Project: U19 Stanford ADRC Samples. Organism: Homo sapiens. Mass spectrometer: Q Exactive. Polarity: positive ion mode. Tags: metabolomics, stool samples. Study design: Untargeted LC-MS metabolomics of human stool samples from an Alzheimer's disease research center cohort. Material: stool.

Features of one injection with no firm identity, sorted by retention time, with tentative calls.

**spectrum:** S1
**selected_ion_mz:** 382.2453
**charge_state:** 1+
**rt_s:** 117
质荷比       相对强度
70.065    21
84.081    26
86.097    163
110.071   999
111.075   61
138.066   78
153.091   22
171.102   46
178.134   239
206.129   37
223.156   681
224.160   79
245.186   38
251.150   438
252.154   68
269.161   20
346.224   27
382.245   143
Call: [M+H]+ of C18H31N5O4; a weak lead is CCC(C)C(NC(=O)C(NC(=O)C(N)Cc1cnc[nH]1)C(C)CC)C(=O)O or something close to it.
Fragment ions: m/z 86.097 C5H12N+; m/z 110.071 C5H8N3+; m/z 138.066 C6H8N3O+; m/z 171.102 C9H15O3+; m/z 178.134 C10H16N3+; m/z 223.156 C11H19N4O+; m/z 251.150 C12H19N4O2+; m/z 382.245 C18H32N5O4+ precursor
Ranked candidates for C18H31N5O4 [M+H]+: CC(C)CC(NC(=O)C(CC(C)C)NC(=O)C(N)Cc1cnc[nH]1)C(=O)O, p=0.16; CCC(C)C(NC(=O)C(CC(C)C)NC(=O)C(N)Cc1cnc[nH]1)C(=O)O, p=0.08; CCC(C)C(NC(=O)C(NC(=O)C(N)Cc1cnc[nH]1)C(C)CC)C(=O)O, p=0.08; CCC(C)C(NC(=O)C(N)Cc1cnc[nH]1)C(=O)NC(CC(C)C)C(=O)O, p=0.06; not listed, p=0.62

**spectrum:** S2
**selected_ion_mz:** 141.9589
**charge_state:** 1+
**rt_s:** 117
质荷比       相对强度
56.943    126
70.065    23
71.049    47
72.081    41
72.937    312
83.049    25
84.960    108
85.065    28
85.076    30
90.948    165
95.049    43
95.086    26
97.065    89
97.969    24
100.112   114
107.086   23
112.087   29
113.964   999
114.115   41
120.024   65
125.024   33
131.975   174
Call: Reads as inorganic or metal-containing ion.

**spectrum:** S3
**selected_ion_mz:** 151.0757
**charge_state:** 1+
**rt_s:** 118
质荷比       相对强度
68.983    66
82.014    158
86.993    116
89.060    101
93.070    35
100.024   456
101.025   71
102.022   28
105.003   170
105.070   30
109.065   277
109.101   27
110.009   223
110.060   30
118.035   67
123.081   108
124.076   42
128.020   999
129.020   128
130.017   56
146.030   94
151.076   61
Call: Tentative composition C9H11O2+. This scan alone may not settle the call. Some main peaks are unassigned, so the spectrum may be mixed.

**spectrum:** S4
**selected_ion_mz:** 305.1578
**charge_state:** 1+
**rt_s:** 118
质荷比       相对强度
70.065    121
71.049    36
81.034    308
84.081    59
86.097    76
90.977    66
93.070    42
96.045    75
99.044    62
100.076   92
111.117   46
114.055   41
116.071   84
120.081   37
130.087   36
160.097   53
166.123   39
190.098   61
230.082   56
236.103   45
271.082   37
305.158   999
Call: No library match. No confident formula. By mass alone: 166.123 C10H16NO+, 160.097 C7H14NO3+, 130.087 C6H12NO2+, 120.081 C8H10N+, 116.071 C5H10NO2+, 114.055 C5H8NO2+, 111.117 C8H15+, 100.076 C5H10NO+, 99.044 C5H7O2+, 96.045 C5H6NO+, 93.070 C7H9+, 86.097 C5H12N+, 84.081 C5H10N+, 81.034 C5H5O+, 71.049 C4H7O+, 70.065 C4H8N+.

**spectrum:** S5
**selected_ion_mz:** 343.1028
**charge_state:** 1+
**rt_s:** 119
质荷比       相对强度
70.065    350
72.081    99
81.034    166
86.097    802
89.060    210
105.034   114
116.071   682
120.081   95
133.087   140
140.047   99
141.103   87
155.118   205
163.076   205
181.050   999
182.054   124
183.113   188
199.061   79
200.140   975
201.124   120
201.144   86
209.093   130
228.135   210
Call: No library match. No confident formula. Mass differences fit C6H10O5 to 181.050. By mass alone: 141.103 C7H13N2O+, 133.087 C6H13O3+, 120.081 C8H10N+, 116.071 C5H10NO2+, 89.060 C4H9O2+, 86.097 C5H12N+, 81.034 C5H5O+, 72.081 C4H10N+, 70.065 C4H8N+.

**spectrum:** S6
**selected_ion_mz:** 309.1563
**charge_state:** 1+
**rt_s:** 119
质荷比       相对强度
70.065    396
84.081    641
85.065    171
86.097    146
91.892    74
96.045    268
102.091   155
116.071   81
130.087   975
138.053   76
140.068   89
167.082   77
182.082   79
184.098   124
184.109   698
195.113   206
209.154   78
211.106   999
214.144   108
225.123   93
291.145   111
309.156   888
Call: Tentative composition C14H21N4O4+. This scan alone may not settle the call.
Fragment ions: m/z 70.065 C4H8N+; m/z 84.081 C5H10N+; m/z 85.065 C5H9O+; m/z 86.097 C5H12N+; m/z 96.045 C5H6NO+; m/z 102.091 C5H12NO+; m/z 116.071 C5H10NO2+; m/z 130.087 C6H12NO2+; m/z 167.082 C8H11N2O2+; m/z 182.082 C9H12NO3+; m/z 184.098 C9H14NO3+; m/z 184.109 C8H14N3O2+; m/z 195.113 C10H15N2O2+; m/z 214.144 C11H20NO3+ (loss of C3HN3O); m/z 225.123 C11H17N2O3+ (loss of C3H4N2O); m/z 291.145 C14H19N4O3+ (loss of H2O); m/z 309.156 C14H21N4O4+ precursor
Ranked candidates for C14H20N4O4 [M+H]+: O=C1NCC(=O)N2CCCC2C(=O)NCC(=O)N2CCCC12, p=0.16; O=C1CNC(=O)C2CCCN2C(=O)C2CCCN2C(=O)CN1 (in silico), p=0.05; not listed, p=0.79

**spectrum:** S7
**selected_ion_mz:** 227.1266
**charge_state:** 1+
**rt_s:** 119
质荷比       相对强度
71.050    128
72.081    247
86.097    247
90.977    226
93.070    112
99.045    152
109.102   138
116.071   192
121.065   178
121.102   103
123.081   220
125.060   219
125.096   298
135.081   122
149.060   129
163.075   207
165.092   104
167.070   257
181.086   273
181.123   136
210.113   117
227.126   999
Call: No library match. No confident formula. By mass alone: 165.092 C10H13O2+, 135.081 C9H11O+, 125.096 C8H13O+, 125.060 C7H9O2+, 123.081 C8H11O+, 121.102 C9H13+, 121.065 C8H9O+, 109.102 C8H13+, 99.045 C5H7O2+, 93.070 C7H9+, 86.097 C5H12N+, 72.081 C4H10N+, 71.050 C4H7O+.

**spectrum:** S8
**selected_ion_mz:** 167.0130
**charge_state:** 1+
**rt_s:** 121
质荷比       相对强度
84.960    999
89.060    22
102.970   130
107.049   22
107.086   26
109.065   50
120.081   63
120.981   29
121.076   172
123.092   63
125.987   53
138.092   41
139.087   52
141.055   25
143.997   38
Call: Reads as inorganic or metal-containing ion. This scan alone may not settle the call.
